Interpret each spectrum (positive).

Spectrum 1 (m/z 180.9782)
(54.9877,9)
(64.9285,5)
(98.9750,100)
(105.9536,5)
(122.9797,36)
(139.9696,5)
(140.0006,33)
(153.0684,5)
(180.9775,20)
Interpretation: Likely inorganic or metal-containing ion. Estimated probability 0.80. Retention 735 s.

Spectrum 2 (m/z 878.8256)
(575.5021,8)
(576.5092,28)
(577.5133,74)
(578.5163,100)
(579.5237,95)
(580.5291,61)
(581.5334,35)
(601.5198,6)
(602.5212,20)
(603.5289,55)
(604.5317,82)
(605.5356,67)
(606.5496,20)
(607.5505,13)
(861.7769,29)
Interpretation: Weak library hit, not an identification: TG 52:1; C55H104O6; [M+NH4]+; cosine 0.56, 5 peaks. Retention 627 s.

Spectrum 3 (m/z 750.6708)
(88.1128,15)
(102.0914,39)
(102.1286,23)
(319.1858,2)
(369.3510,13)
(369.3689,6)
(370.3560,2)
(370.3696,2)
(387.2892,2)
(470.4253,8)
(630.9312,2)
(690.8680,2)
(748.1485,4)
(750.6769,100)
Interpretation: Fragments with one fitting formula: 102.1286 C6H16N+, 88.1128 C5H14N+. Retention 645 s.

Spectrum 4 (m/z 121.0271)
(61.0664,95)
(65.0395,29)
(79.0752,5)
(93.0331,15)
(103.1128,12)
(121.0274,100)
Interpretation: Precursor loses CO to 93.0331. Fragments with one fitting formula: 65.0395 C5H5+. Retention 702 s.

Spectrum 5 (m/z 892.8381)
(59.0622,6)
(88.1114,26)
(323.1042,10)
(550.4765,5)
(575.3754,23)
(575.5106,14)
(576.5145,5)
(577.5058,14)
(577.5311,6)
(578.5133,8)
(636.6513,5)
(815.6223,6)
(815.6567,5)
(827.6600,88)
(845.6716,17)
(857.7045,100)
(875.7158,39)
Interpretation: Best ion formula, uncertain: C56H110NO6+. This scan alone may not settle the call. Retention 625 s.

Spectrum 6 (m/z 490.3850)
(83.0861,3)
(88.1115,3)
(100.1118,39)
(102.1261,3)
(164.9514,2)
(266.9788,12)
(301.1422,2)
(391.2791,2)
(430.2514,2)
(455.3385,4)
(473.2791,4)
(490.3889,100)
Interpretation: Fragments with one fitting formula: 100.1118 C6H14N+, 88.1115 C5H14N+, 83.0861 C6H11+. Retention 749 s.

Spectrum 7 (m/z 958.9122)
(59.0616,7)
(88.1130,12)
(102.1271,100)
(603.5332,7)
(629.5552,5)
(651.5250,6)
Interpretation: Fragments with one fitting formula: 102.1271 C6H16N+, 88.1130 C5H14N+. Retention 630 s.

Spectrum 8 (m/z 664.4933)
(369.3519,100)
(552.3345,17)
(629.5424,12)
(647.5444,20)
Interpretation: Best ion formula, uncertain: C39H70NO5S+. This scan alone may not settle the call. Estimated probability 0.55. Retention 644 s.

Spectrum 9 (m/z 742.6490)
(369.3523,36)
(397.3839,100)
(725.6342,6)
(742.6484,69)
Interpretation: Fragment formulas: 397.3839 C29H49+, 369.3523 C27H45+. Likely SE 29:1/22:6, CCC=CCC=CCC=CCC=CCC=CCC=CCCC(=O)OC1CCC2(C)C(=CCC3C2CCC2(C)C(C(C)CCC(CC)C(C)C)CCC32)C1 or a close isomer (C51H80O2, [M+NH4]+). Class: Steroids and steroid derivatives. Estimated probability 0.71. Retention 645 s.
Chance of each structure for C51H80O2 [M+NH4]+: SE 29:1/22:6, CCC=CCC=CCC=CCC=CCC=CCC=CCCC(=O)OC1CCC2(C)C(=CCC3C2CCC2(C)C(C(C)CCC(CC)C(C)C)CCC32)C1 0.71 | not listed 0.29

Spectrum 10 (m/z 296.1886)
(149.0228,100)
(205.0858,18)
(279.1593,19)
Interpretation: Tentatively Dibutyl phthalate, CCCCOC(=O)c1ccccc1C(=O)OCCCC or a related isomer (C16H22O4, [M+NH4]+). This scan alone may not settle the call. Estimated probability 0.57. Retention 736 s.
Chance of each structure for C16H22O4 [M+NH4]+: Dibutyl phthalate, CCCCOC(=O)c1ccccc1C(=O)OCCCC 0.57 | not listed 0.43

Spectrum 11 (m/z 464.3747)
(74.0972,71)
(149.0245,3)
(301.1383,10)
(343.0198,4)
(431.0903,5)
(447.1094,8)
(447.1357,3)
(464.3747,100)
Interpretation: Best ion formula, uncertain: C28H50NO4+. This scan alone may not settle the call. Estimated probability 0.73. Retention 700 s.

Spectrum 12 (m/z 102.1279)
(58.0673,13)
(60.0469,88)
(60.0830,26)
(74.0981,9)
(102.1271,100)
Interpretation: Best ion formula, uncertain: C6H16N+. Much of the strong signal is not assigned to this ion. Retention 690 s.

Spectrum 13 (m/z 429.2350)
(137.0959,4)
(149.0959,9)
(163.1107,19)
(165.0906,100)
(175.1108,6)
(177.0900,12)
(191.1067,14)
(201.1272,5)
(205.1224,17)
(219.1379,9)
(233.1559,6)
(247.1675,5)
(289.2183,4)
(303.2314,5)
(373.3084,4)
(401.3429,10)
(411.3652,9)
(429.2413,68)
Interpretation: Best ion formula, uncertain: C19H33N4O7+. The call may need more than this one scan. Estimated probability 0.61. Retention 729 s.

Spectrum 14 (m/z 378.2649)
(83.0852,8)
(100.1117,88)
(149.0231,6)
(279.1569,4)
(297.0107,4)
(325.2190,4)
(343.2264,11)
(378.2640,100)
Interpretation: Precursor loses H2O + NH3 to 343.2264. Ion C22H36NO4+, likely [M+H]+ of C22H35NO4; structure open. Class: Benzene and substituted derivatives. Estimated probability 0.82. Retention 739 s.

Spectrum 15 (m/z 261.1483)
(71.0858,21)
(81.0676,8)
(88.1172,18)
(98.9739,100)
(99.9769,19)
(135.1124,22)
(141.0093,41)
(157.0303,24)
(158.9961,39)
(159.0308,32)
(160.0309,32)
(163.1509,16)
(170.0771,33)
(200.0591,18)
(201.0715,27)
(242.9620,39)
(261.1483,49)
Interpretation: Fragments with one fitting formula: 71.0858 C5H11+. Retention 654 s.

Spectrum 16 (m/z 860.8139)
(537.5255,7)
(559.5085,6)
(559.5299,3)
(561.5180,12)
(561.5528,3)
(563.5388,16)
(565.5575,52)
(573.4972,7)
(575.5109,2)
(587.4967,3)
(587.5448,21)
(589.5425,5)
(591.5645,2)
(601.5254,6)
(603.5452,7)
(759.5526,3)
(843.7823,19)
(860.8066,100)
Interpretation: Precursor loses NH3 to 843.7823. Best ion formula, uncertain: C55H106NO5+. This scan alone may not settle the call. Estimated probability 0.72. Retention 653 s.

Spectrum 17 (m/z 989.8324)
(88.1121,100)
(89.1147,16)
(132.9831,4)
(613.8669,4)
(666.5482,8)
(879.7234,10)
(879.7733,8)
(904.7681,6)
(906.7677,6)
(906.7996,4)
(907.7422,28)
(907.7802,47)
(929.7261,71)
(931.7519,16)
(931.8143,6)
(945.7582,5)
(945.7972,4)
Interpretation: Best ion formula, uncertain: C63H109N2O6+. This ion alone may not settle the call. Estimated probability 0.71. Retention 626 s.

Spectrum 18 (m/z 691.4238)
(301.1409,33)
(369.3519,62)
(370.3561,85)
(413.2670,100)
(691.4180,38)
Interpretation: Best ion formula, uncertain: C40H60NaO8+. Estimated probability 0.65. Retention 667 s.
Chance of each structure for C40H60O8 [M+Na]+: CCC(C)C(=O)c1c(O)c(CC=C(C)C)c(O)c(C(CCCCC(C)C)c2c(O)c(CC=C(C)C)c(O)c(C(O)C(C)CC)c2O)c1O (in silico) 0.19 | not listed 0.81

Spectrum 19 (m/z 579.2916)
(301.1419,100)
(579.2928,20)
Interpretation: Best ion formula, uncertain: C32H44NaO8+. This scan alone may not settle the call. Estimated probability 0.85. Retention 653 s.

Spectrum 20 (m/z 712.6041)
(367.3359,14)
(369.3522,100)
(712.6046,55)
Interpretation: Fragment formulas: 369.3522 C27H45+, 367.3359 C27H43+. Best ion formula, uncertain: C49H78NO2+. Estimated probability 0.62. Retention 624 s.

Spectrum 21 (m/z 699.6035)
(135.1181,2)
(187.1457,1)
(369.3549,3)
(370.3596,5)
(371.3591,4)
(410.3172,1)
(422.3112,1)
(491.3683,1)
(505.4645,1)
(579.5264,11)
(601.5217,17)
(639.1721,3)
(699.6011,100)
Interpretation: Likely inorganic or metal-containing ion. Estimated probability 0.80. Retention 632 s.

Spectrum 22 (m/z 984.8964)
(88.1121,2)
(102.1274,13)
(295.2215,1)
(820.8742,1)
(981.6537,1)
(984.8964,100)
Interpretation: Best ion formula, uncertain: C63H118NO6+. This scan alone may not settle the call. Estimated probability 0.77. Retention 634 s.

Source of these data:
Species: Mus musculus
This injection: time: 24 weeks of age; treatment: high-fat diet, diet reversed to control; strain: C57BL/6; material: plasma
Study: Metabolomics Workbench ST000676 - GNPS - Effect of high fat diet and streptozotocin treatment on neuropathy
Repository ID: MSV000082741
